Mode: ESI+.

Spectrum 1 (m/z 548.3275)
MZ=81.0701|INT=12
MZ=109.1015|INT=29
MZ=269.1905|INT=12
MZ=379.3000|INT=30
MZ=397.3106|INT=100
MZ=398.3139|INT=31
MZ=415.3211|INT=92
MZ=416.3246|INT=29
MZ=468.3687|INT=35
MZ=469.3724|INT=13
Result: Tentative composition C27H50NO8S+. Elutes at 222 s.

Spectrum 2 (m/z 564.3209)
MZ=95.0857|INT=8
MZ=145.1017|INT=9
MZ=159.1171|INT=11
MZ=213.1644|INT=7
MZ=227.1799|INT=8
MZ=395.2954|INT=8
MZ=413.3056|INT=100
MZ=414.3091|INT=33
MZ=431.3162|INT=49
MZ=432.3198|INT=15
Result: Ion C27H50NO9S+, likely [M+NH4]+ of C27H46O9S; structure open. Elutes at 227 s.

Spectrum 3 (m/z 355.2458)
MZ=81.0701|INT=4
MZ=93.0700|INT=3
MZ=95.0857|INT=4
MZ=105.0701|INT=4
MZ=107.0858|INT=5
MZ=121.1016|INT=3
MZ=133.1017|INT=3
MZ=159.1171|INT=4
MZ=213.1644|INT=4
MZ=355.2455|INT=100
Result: Ion C18H36NaO5+, likely [M+Na]+ of C18H36O5; structure open. Class: Fatty Acyls. Another ion of the same compound would help confirm this. Elutes at 221 s.

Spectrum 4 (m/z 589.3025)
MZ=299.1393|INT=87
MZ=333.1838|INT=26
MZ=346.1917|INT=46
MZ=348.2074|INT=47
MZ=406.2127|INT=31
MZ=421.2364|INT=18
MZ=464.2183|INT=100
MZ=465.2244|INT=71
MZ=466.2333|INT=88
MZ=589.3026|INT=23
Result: Ion C33H41N4O6+, likely [M+H]+ of C33H40N4O6; structure open. Class: Tetrapyrroles and derivatives. Elutes at 220 s.
Possible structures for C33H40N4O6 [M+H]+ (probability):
CC=C1C(=CC2=NC(=Cc3[nH]c(CC4NC(=O)C(CC)=C4C)c(C)c3CCC(=O)O)C(CCC(=O)O)=C2C)NC(=O)C1C (in silico), p=13%
other, p=87%

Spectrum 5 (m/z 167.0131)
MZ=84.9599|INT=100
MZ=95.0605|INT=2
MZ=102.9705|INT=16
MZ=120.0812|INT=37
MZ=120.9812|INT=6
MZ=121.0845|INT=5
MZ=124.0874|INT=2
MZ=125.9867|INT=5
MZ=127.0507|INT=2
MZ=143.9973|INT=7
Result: Likely calcium adduct ion: CaC5H7N2O2+. Elutes at 221 s.

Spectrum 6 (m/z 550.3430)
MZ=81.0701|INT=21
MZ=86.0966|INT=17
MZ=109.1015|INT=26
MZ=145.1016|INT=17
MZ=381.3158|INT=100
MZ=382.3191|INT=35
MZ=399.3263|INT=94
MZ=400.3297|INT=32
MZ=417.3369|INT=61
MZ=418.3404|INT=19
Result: Ion C27H52NO8S+, likely [M+NH4]+ of C27H48O8S; structure open. Elutes at 228 s.

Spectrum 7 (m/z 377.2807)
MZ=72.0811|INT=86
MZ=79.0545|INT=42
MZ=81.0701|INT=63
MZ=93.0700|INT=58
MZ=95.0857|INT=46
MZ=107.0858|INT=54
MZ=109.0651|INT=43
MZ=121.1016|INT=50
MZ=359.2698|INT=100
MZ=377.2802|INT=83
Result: Tentative composition C22H37N2O3+. Elutes at 220 s.

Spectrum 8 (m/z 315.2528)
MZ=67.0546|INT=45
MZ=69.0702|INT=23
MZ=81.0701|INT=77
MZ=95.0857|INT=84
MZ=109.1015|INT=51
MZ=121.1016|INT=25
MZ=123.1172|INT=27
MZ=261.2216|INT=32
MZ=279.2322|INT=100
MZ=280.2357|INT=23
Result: A weak lead: FA 18:1;O2, C18H34O4, [M+H]+. Elutes at 222 s.

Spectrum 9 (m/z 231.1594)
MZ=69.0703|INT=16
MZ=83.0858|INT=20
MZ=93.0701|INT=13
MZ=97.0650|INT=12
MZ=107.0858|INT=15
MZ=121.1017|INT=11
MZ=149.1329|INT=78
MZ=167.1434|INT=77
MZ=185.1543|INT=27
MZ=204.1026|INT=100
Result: Ion C12H23O4+, likely [M+H]+ of C12H22O4; structure open. Elutes at 228 s.

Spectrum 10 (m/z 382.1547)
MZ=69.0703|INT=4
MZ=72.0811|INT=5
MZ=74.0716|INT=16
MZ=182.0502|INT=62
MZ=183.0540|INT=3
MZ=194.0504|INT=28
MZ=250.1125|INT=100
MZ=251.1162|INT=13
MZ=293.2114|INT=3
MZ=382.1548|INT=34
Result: [M+H]+ of C16H23N5O4S, probably CSc1nc(NCC=C(C)C)c2ncn(C3OC(CO)C(O)C3O)c2n1. Class: Purine nucleosides. Elutes at 218 s.
Possible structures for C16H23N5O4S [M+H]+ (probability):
CSc1nc(NCC=C(C)C)c2ncn(C3OC(CO)C(O)C3O)c2n1, p=73%
other, p=27%

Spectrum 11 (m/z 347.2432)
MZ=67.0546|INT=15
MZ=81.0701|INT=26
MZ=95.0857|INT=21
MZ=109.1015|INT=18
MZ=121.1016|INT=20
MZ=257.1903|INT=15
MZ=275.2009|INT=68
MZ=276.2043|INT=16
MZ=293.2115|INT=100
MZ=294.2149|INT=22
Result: Ion C18H35O6+, likely [M+H]+ of C18H34O6; structure open. Class: Fatty Acyls. Elutes at 218 s.
Possible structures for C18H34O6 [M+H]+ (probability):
Phloionic acid, O=C(O)CCCCCCCC(O)C(O)CCCCCCCC(=O)O, p=30%
other, p=70%

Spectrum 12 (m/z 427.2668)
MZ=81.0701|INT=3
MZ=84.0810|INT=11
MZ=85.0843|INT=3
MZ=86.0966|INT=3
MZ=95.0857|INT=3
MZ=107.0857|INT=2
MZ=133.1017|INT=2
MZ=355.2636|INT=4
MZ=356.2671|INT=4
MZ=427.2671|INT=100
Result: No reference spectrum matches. No confident formula. Low-mass fragments fit 133.1017 C10H13+, 107.0857 C8H11+, 95.0857 C7H11+, 86.0966 C5H12N+, 84.0810 C5H10N+, 81.0701 C6H9+. Often a marker: 86.0966 (leucine or isoleucine immonium), 84.0810 (lysine or pipecolate immonium); isomers are possible. Elutes at 218 s.

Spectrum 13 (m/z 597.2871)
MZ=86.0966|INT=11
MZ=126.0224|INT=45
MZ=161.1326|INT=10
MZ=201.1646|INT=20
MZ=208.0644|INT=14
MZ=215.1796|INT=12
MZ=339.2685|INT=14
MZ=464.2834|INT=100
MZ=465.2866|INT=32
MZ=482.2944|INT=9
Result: Ion formula C26H49N2O9S2+; adduct and structure open. Elutes at 223 s.

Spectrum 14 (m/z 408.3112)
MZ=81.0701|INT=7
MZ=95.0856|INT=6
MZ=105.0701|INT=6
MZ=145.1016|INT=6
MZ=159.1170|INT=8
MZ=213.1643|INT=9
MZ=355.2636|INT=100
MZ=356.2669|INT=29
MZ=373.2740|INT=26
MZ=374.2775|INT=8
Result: Tentatively 7alpha-hydroxy-3-oxo-5beta-cholan-24-oate, CC(CCC(=O)O)C1CCC2C3C(O)CC4CC(=O)CCC4(C)C3CCC12C or a related isomer (C24H38O4, [M+NH4]+). Elutes at 221 s.
Possible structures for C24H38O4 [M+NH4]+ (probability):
Apocholic acid, CC(CCC(=O)O)C1CCC2=C3CCC4CC(O)CCC4(C)C3CC(O)C21C, p=30%
7alpha-hydroxy-3-oxo-5beta-cholan-24-oate, CC(CCC(=O)O)C1CCC2C3C(O)CC4CC(=O)CCC4(C)C3CCC12C, p=12%
other, p=58%

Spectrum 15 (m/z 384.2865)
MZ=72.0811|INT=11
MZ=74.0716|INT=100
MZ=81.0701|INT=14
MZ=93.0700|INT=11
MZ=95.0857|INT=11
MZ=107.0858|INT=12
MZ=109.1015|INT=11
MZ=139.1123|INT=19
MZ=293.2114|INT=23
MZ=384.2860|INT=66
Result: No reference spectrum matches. Formula candidates: C20H38N3O4+ (100% of fragment height). Low-mass fragments fit 139.1123 C9H15O+, 109.1015 C8H13+, 107.0858 C8H11+, 95.0857 C7H11+, 93.0700 C7H9+, 81.0701 C6H9+, 74.0716 C2H8N3+, 72.0811 C4H10N+. Elutes at 220 s.

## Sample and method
Organism or sample type: Mus musculus
Acquired on: Q-Exactive
Material: feces
Genotype: Apoe knockout
Dataset: ApoEKO IHC mousegut
Accession: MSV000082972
